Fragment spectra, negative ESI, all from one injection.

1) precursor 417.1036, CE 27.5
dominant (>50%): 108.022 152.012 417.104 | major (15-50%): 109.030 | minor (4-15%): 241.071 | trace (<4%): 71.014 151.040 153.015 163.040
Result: [M-H]- of C17H22O12; a weak lead is O=C(O)c1cc(OC2OCC(O)C(O)C2OC2OCC(O)(CO)C2O)ccc1O or something close to it.
Possible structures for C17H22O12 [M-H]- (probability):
  O=C(O)c1cc(OC2OCC(O)C(O)C2OC2OCC(O)(CO)C2O)ccc1O 0.30
  something else 0.70
Annotated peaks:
  417.104 C17H21O12- precursor
  241.071 C11H13O6- loss of C6H8O6
  152.012 C7H4O4-•
  109.030 C6H5O2-
  108.022 C6H4O2-•

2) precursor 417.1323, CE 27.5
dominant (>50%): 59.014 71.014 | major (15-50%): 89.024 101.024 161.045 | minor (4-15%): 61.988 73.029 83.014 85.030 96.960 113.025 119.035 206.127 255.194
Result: C19H26ClO8-; most likely C19H26O8 as [M+Cl]-. No structure assigned.
Annotated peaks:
  161.045 C6H9O5-
  119.035 C4H7O4-
  113.025 C5H5O3-
  101.024 C4H5O3-
  89.024 C3H5O3-
  85.030 C4H5O2-
  83.014 C4H3O2-
  73.029 C3H5O2-
  71.014 C3H3O2-
  59.014 C2H3O2-

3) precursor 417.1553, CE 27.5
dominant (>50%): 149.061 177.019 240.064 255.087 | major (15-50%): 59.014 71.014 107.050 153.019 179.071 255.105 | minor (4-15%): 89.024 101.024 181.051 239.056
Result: By mass alone: 107.050 C7H7O-, 101.024 C4H5O3-, 89.024 C3H5O3-, 71.014 C3H3O2-, 59.014 C2H3O2-.

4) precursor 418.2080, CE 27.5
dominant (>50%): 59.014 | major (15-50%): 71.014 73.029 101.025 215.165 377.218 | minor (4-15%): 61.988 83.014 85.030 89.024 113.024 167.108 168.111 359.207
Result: Ion formula probably C19H32NO9-.
Annotated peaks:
  359.207 C18H31O7- loss of CHNO2
  215.165 C12H23O3-
  167.108 C10H15O2-
  113.024 C5H5O3-
  101.025 C4H5O3-
  89.024 C3H5O3-
  85.030 C4H5O2-
  83.014 C4H3O2-
  73.029 C3H5O2-
  71.014 C3H3O2-
  59.014 C2H3O2-

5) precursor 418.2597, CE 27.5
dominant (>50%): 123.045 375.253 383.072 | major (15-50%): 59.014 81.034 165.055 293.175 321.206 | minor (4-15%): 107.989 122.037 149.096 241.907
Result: Ion formula probably C24H36NO5-.
Annotated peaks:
  375.253 C23H35O4- loss of HNCO
  321.206 C19H29O4- loss of C5H7NO
  165.055 C9H9O3-
  149.096 C10H13O-
  123.045 C7H7O2-
  81.034 C5H5O-
  59.014 C2H3O2-

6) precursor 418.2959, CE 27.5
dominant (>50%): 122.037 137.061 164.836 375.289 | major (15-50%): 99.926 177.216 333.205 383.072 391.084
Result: Neutral losses: HNCO to 375.289. By mass alone: 137.061 C8H9O2-.

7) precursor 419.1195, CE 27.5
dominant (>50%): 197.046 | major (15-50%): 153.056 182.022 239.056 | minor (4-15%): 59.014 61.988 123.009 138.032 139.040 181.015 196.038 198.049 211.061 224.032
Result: [M+CH3COO]- of C15H20O10; a weak lead is COc1cc(C(=O)OCC2OC(O)C(O)C(O)C2O)cc(OC)c1O or something close to it. Likely class: Tannins.
Possible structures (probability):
  COc1cc(C(=O)OCC2OC(O)C(O)C(O)C2O)cc(OC)c1O as [M+CH3COO]- 0.63
  COc1cc(C(=O)OCC2OC(OC)C(O)C(O)C2O)cc(OC)c1O as [M+HCOO]- 0.13
  COc1cc(C(=O)OC2C(O)OC(CO)C(O)C2O)cc(OC)c1O as [M+CH3COO]- 0.03
  something else 0.21
Annotated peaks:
  239.056 C11H11O6- loss of C6H12O6
  211.061 C10H11O5-
  197.046 C9H9O5-
  196.038 C9H8O5-•
  182.022 C8H6O5-•
  181.015 C8H5O5-
  153.056 C8H9O3-
  139.040 C7H7O3-
  138.032 C7H6O3-•
  59.014 C2H3O2-

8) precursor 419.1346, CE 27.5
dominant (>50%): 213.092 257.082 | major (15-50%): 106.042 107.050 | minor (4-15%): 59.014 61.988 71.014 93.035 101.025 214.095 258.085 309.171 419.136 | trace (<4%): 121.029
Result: [M-H]- of C21H24O9; a weak lead is O=C(O)c1c(O)cccc1CCc1ccc(OC2OC(CO)C(O)C(O)C2O)cc1 or something close to it.
Possible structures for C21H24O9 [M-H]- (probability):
  O=C(O)c1c(O)cccc1CCc1ccc(OC2OC(CO)C(O)C(O)C2O)cc1 0.63
  something else 0.37
Annotated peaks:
  419.136 C21H23O9- precursor
  257.082 C15H13O4- loss of C6H10O5
  213.092 C14H13O2-
  107.050 C7H7O-
  106.042 C7H6O-•
  101.025 C4H5O3-
  93.035 C6H5O-
  71.014 C3H3O2-
  59.014 C2H3O2-

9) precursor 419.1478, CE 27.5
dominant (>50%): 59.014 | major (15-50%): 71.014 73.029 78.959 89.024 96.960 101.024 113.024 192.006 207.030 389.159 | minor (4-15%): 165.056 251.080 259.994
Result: Ion formula probably C19H28ClO8-.
Annotated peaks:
  207.030 C10H7O5-
  165.056 C9H9O3-
  113.024 C5H5O3-
  101.024 C4H5O3-
  89.024 C3H5O3-
  78.959 CClO2-
  73.029 C3H5O2-
  71.014 C3H3O2-
  59.014 C2H3O2-

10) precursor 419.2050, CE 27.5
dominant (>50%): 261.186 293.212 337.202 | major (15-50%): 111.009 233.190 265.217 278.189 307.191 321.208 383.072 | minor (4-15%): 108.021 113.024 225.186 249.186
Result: By mass alone: 113.024 C5H5O3-, 111.009 C5H3O3-.

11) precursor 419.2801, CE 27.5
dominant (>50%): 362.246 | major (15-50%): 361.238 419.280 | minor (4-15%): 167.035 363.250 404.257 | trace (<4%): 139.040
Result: Ion formula probably C25H39O5-.
Annotated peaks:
  419.280 C25H39O5- precursor
  404.257 C24H36O5-•
  362.246 C22H34O4-•
  361.238 C22H33O4- loss of C3H6O
  167.035 C8H7O4-

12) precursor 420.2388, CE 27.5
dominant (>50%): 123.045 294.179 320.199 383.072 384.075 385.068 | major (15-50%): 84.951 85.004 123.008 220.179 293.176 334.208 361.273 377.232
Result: Ion formula probably C23H34NO6-. Much of the strong signal is not assigned to this ion.

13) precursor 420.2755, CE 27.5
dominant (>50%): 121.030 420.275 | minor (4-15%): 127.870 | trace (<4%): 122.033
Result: Ion formula probably C24H38NO5-.
Annotated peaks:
  420.275 C24H38NO5- precursor
  121.030 C7H5O2-

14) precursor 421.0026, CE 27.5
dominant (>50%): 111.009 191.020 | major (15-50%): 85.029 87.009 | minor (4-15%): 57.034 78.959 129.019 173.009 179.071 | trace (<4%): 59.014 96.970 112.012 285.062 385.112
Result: Candidate ion formulas, none certain: C10H14O16P-, score 0.83. Top candidate: [M-H]- of C10H15O16P. Assuming C10H14O16P-: peaks explained: 191.020 C6H7O7-, 173.009 C6H5O6-, 129.019 C5H5O4-, 111.009 C5H3O3-, 87.009 C3H3O3-, 85.029 C4H5O2-, 78.959 O3P-, 57.034 C3H5O-.

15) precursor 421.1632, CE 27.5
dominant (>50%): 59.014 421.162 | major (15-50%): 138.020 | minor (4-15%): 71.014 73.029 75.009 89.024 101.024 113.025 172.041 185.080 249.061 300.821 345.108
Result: By mass alone: 113.025 C5H5O3-, 101.024 C4H5O3-, 89.024 C3H5O3-, 75.009 C2H3O3-, 73.029 C3H5O2-, 71.014 C3H3O2-, 59.014 C2H3O2-.

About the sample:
Study organism: Ardisia japonica
Instrument: Q Exactive
Data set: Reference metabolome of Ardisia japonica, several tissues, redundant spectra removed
